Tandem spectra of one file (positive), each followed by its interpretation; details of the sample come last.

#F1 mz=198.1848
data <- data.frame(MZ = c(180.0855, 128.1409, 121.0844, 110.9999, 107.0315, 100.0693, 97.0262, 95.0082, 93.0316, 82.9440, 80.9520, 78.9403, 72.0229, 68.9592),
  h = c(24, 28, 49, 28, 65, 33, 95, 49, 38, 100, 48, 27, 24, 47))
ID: Ion formula probably C12H24NO+. Some main peaks are unassigned, so the spectrum may be mixed. It comes off at 1932 s. Energy setting: 35.

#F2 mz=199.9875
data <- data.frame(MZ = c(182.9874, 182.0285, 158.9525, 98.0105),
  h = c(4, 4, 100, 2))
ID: Reads as inorganic or metal-containing ion. This scan alone may not settle the call. Confidence 0.78. It comes off at 1922 s. Energy setting: 35.

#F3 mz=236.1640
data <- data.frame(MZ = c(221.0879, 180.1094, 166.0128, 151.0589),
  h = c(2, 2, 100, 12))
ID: Ion formula probably C14H22NO2+. Some main peaks are unassigned, so the spectrum may be mixed. It comes off at 1904 s. Energy setting: 35.

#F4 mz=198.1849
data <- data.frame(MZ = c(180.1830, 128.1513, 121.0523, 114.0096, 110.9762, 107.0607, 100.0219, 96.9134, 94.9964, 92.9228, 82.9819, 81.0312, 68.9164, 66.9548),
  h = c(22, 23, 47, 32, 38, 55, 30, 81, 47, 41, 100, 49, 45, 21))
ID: Ion formula probably C12H24NO+. Some main peaks are unassigned, so the spectrum may be mixed. It comes off at 1905 s. Energy setting: 35.

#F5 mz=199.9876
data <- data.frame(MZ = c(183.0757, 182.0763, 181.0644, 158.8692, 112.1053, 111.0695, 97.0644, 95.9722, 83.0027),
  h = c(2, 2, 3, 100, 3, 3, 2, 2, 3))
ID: Reads as inorganic or metal-containing ion. This scan alone may not settle the call. Confidence 0.78. It comes off at 1924 s. Energy setting: 35.

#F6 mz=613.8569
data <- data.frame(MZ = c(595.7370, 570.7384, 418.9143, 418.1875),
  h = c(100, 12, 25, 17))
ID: Reads as inorganic or metal-containing ion. Confidence 0.65. The spectrum may be mixed. It comes off at 1986 s. Energy setting: 35.

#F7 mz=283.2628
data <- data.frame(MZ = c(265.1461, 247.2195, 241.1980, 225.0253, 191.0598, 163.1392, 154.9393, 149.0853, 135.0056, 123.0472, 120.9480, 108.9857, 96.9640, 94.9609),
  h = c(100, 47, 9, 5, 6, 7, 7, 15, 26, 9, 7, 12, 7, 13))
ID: Ion formula probably C18H35O2+. Some main peaks are unassigned, so the spectrum may be mixed. It comes off at 1897 s. Energy setting: 35.

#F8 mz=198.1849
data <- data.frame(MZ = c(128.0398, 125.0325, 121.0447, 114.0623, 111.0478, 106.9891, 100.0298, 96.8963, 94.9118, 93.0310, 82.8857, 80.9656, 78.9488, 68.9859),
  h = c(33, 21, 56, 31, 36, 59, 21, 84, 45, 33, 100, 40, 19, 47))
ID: Ion formula probably C12H24NO+. Some main peaks are unassigned, so the spectrum may be mixed. The spectrum may be mixed. It comes off at 2006 s. Energy setting: 35.

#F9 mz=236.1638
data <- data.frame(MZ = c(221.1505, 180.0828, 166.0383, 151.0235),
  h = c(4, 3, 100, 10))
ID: Ion formula probably C14H22NO2+. This scan alone may not settle the call. Some main peaks are unassigned, so the spectrum may be mixed. It comes off at 2029 s. Energy setting: 35.

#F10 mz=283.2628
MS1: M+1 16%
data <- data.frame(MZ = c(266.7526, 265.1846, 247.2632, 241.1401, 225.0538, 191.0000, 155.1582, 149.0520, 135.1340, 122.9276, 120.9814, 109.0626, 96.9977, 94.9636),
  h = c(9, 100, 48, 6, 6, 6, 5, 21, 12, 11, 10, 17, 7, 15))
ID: Ion formula probably C18H35O2+. Some main peaks are unassigned, so the spectrum may be mixed. It comes off at 1867 s. Energy setting: 35.

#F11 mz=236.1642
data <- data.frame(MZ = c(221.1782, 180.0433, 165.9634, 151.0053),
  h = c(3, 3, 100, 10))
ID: Ion formula probably C14H22NO2+. This scan alone may not settle the call. Some main peaks are unassigned, so the spectrum may be mixed. It comes off at 1939 s. Energy setting: 35.

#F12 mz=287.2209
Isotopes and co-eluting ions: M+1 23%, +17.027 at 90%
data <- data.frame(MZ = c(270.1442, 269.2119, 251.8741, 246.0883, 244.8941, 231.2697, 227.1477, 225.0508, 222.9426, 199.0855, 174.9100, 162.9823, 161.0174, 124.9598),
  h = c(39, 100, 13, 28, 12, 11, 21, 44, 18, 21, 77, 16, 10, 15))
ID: Ion formula probably C16H31O4+. Some main peaks are unassigned, so the spectrum may be mixed. It comes off at 1955 s. Energy setting: 35.

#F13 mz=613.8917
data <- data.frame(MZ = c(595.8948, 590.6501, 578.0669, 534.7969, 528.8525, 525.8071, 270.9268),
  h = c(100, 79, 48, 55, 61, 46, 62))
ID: Reads as inorganic or metal-containing ion. Confidence 0.65. The spectrum may be mixed. It comes off at 1910 s. Energy setting: 35.

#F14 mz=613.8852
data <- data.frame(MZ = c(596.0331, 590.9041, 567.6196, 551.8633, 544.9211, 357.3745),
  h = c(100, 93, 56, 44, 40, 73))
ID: Reads as inorganic or metal-containing ion. Confidence 0.65. The spectrum may be mixed. It comes off at 1871 s. Energy setting: 35.

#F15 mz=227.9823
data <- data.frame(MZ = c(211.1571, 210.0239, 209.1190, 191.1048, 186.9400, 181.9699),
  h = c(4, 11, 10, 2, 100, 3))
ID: Reads as inorganic or metal-containing ion. This scan alone may not settle the call. Confidence 0.78. It comes off at 2034 s. Energy setting: 35.

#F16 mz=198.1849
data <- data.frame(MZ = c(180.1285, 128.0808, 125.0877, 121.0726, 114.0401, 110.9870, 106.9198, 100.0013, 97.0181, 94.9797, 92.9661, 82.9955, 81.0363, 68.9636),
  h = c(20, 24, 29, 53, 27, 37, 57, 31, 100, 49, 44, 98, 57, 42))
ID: Ion formula probably C12H24NO+. Some main peaks are unassigned, so the spectrum may be mixed. It comes off at 1981 s. Energy setting: 35.

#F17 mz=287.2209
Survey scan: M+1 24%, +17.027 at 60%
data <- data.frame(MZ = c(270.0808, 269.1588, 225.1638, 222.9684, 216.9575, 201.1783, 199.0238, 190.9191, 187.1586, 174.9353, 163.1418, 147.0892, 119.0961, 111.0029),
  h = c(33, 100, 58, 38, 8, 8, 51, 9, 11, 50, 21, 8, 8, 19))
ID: Ion formula probably C16H31O4+. This scan alone may not settle the call. Some main peaks are unassigned, so the spectrum may be mixed. It comes off at 1957 s. Energy setting: 35.

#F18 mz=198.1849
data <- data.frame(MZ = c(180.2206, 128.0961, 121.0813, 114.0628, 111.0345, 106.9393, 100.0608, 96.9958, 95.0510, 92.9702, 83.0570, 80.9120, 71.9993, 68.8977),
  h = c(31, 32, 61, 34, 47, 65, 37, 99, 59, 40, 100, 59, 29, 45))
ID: Ion formula probably C12H24NO+. Some main peaks are unassigned, so the spectrum may be mixed. It comes off at 2010 s. Energy setting: 35.

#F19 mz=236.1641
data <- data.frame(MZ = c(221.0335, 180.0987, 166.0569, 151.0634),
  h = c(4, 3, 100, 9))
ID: Ion formula probably C14H22NO2+. Some main peaks are unassigned, so the spectrum may be mixed. It comes off at 1912 s. Energy setting: 35.

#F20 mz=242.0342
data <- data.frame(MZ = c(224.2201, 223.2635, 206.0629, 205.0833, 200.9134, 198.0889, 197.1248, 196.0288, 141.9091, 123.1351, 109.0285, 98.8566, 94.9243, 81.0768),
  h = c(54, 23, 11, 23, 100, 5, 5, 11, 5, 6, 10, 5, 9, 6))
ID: Neutral losses: CH2O2 to 196.0288. No formula scored well. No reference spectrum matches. It comes off at 1977 s. Energy setting: 35.

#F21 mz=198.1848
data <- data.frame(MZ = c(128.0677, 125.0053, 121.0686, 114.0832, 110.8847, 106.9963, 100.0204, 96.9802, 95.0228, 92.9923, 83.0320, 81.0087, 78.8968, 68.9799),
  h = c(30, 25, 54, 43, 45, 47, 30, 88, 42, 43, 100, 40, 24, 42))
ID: Ion formula probably C12H24NO+. Some main peaks are unassigned, so the spectrum may be mixed. It comes off at 1930 s. Energy setting: 35.

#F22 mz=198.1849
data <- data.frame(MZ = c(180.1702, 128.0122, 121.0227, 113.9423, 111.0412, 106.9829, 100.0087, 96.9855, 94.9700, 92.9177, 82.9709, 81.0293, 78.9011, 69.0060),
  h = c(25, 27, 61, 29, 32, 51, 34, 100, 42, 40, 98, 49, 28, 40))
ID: Ion formula probably C12H24NO+. Some main peaks are unassigned, so the spectrum may be mixed. It comes off at 1957 s. Energy setting: 35.

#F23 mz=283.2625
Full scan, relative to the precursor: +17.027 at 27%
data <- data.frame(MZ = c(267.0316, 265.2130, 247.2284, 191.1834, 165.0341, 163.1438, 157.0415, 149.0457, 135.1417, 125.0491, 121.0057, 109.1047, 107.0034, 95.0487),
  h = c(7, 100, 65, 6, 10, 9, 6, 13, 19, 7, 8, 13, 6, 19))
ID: No formula scored well. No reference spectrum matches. It comes off at 1946 s. Energy setting: 35.

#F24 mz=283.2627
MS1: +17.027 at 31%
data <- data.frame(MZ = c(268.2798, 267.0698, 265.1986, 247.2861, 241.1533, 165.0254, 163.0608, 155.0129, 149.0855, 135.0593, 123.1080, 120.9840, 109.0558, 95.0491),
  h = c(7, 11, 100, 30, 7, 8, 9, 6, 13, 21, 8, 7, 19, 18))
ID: Ion formula probably C18H35O2+. Some main peaks are unassigned, so the spectrum may be mixed. It comes off at 1975 s. Energy setting: 35.

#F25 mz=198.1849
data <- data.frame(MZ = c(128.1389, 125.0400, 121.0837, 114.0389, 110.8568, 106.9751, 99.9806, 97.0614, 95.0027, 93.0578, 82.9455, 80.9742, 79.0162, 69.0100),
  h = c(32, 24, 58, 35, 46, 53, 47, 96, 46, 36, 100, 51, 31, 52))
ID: Ion formula probably C12H24NO+. Some main peaks are unassigned, so the spectrum may be mixed. The spectrum may be mixed. It comes off at 1985 s. Energy setting: 35.

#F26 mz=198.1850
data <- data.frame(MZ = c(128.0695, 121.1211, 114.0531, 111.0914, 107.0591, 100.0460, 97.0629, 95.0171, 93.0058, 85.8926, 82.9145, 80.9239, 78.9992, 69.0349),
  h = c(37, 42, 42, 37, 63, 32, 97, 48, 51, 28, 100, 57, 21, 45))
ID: Ion formula probably C12H24NO+. Some main peaks are unassigned, so the spectrum may be mixed. It comes off at 1959 s. Energy setting: 35.

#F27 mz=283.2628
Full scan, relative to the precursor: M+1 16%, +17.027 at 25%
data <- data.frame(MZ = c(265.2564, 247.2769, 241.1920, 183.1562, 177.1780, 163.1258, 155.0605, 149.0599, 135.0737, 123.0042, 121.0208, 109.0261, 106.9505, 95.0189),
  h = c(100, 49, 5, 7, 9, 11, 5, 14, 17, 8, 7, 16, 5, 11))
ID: Ion formula probably C18H35O2+. It comes off at 1997 s. Energy setting: 35.

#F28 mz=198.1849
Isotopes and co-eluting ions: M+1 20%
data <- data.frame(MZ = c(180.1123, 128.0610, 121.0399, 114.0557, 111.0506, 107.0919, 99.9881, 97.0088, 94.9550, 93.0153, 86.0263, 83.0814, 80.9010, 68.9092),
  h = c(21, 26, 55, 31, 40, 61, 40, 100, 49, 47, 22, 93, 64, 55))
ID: Ion formula probably C12H24NO+. Some main peaks are unassigned, so the spectrum may be mixed. It comes off at 2033 s. Energy setting: 35.

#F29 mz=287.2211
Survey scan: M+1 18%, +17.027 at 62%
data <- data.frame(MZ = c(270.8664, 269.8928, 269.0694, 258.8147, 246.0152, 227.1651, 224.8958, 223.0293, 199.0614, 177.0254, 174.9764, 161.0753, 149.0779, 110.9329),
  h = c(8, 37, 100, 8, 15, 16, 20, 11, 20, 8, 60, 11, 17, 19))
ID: Ion formula probably C16H31O4+. Some main peaks are unassigned, so the spectrum may be mixed. It comes off at 1882 s. Energy setting: 35.

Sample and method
Acquired on: LTQ-FT (Thermo Fisher Scientific)
This injection: a blank or control run
Data set: LC-MS analysis of parsley
